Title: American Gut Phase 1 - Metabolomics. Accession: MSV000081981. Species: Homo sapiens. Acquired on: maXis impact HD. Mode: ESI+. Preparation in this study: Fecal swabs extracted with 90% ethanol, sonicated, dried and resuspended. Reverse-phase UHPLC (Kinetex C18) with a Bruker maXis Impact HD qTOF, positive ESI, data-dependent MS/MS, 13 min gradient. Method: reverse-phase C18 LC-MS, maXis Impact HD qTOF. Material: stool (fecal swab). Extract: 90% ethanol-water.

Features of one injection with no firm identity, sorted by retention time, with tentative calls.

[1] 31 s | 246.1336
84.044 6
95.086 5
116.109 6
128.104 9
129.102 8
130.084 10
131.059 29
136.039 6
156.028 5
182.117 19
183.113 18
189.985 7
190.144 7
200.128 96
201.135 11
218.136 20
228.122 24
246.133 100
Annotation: Likely formula C11H19NO5 ([M+H]+, ion C11H20NO5+). Class: Carboxylic acids and derivatives. (p = 0.83).
Fragment ions: m/z 84.044 C4H6NO+; m/z 95.086 C7H11+; m/z 182.117 C10H16NO2+ loss of CH2O2 + H2O; m/z 190.144 C9H20NO3+ loss of C2O2; m/z 200.128 C10H18NO3+ loss of CH2O2; m/z 228.122 C11H18NO4+ loss of H2O; m/z 246.133 C11H20NO5+ precursor

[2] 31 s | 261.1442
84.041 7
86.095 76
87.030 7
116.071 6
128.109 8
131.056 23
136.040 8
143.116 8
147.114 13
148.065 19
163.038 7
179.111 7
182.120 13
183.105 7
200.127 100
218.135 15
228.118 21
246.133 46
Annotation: Tentative composition C11H21N2O5+. This scan alone may not settle the call.

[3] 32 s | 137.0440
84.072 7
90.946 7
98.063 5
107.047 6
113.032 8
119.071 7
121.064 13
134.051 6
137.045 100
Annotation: Tentative composition C4H9O5+. This scan alone may not settle the call.

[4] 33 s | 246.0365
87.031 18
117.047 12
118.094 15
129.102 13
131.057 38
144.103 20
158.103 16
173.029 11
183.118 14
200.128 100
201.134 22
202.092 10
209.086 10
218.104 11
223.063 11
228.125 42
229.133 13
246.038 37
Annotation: Tentative composition C10H9NNaO5+. Another ion of the same compound would help confirm this.

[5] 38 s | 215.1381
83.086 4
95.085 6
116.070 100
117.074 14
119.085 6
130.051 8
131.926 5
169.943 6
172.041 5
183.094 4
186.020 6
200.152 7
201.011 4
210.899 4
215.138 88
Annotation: Likely formula C10H18N2O3 ([M+H]+, ion C10H19N2O3+). Class: Carboxylic acids and derivatives. This scan alone may not settle the call. (p = 0.92).
Fragment ions: m/z 83.086 C6H11+; m/z 95.085 C7H11+; m/z 116.070 C5H10NO2+ loss of C5H9NO; m/z 119.085 C9H11+ loss of CH8N2O3; m/z 130.051 C5H8NO3+ loss of C5H11N; m/z 215.138 C10H19N2O3+ precursor

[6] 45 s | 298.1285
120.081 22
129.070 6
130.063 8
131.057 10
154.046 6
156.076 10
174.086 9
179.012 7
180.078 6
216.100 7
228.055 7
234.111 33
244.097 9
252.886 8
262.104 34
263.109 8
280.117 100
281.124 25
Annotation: Tentative composition C14H20NO6+. (p = 0.85).
Fragment ions: m/z 120.081 C8H10N+; m/z 129.070 C10H9+; m/z 234.111 C13H16NO3+ loss of CH2O2 + H2O; m/z 244.097 C14H14NO3+ loss of 3 H2O; m/z 280.117 C14H18NO5+ loss of H2O; m/z 281.124 C14H19NO5+•

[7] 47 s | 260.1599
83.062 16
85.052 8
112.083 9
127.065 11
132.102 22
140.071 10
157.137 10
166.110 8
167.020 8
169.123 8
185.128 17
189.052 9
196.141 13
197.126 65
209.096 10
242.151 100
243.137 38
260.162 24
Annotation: Likely formula C11H21N3O4 ([M+H]+, ion C11H22N3O4+).

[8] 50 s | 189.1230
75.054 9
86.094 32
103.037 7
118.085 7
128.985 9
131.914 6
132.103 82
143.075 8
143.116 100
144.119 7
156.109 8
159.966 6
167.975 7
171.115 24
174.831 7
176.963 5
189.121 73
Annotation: Precursor loses CH2O2 to 143.116. Fragments with one fitting formula: 75.054 C2H7N2O+.

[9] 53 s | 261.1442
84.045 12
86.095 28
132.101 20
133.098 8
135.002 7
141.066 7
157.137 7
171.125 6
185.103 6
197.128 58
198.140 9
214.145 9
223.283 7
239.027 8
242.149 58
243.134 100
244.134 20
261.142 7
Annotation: Likely formula C11H20N2O5 ([M+H]+, ion C11H21N2O5+). This scan alone may not settle the call. (p = 0.91).
Fragment ions: m/z 86.095 C5H12N+; m/z 132.101 C6H14NO2+; m/z 133.098 C5H13N2O2+; m/z 141.066 C6H9N2O2+; m/z 197.128 C10H17N2O2+ loss of CH2O2 + H2O; m/z 243.134 C11H19N2O4+ loss of H2O; m/z 261.142 C11H21N2O5+ precursor
Ranked candidates for C11H20N2O5 [M+H]+: 0.30 gamma-Glutamylleucine, CC(C)CC(NC(=O)CCC(N)C(=O)O)C(=O)O; 0.06 glutamylisoleucine, CCC(C)C(NC(=O)C(N)CCC(=O)O)C(=O)O; 0.64 something else

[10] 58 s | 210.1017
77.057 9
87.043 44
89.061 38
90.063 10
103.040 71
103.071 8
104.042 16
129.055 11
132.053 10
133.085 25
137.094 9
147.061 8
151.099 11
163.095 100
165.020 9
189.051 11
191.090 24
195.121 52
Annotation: No confident match or formula.

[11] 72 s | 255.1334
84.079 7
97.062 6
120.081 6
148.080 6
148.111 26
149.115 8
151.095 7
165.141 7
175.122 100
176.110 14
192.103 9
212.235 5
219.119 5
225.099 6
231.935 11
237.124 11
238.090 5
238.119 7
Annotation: Tentatively pyrraline, NC(CCCCn1c(C=O)ccc1CO)C(=O)O or a related isomer (C12H18N2O4, [M+H]+). Class: Carboxylic acids and derivatives. (p = 0.58).
Fragment ions: m/z 120.081 C8H10N+; m/z 175.122 C11H15N2+ loss of CH4O4; m/z 192.103 C11H14NO2+ loss of CH5NO2; m/z 237.124 C12H17N2O3+ loss of H2O
Ranked candidates for C12H18N2O4 [M+H]+: 0.42 pyrraline, NC(CCCCn1c(C=O)ccc1CO)C(=O)O; 0.03 CNC(CCCn1c(C=O)ccc1CO)C(=O)O (in silico); 0.55 something else

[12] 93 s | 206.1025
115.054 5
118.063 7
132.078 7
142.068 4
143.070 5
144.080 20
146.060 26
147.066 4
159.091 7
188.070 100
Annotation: Fragments with one fitting formula: 159.091 C10H11N2+, 144.080 C10H10N+. Candidate ion formulas, none certain: C9H12N5O+ 0.23.

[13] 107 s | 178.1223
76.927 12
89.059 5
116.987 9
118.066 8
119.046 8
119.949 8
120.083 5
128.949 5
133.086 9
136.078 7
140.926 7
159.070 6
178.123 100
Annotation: Tentative composition C11H16NO+.

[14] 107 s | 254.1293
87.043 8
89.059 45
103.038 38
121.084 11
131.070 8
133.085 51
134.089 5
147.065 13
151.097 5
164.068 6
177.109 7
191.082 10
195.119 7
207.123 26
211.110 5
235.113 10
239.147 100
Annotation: Unassigned.

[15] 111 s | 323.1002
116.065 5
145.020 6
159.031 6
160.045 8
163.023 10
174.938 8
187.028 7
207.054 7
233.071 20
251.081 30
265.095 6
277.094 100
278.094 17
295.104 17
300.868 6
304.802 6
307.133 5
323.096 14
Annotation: Tentative composition C16H16N2NaO4+. (p = 0.61).
Fragment ions: m/z 207.054 C13H7N2O+; m/z 233.071 C15H9N2O+ loss of CH7NaO3; m/z 251.081 C15H11N2O2+ loss of CH5NaO2; m/z 277.094 C15H14N2NaO2+ loss of CH2O2; m/z 295.104 C15H16N2NaO3+ loss of CO; m/z 323.096 C16H16N2NaO4+ precursor
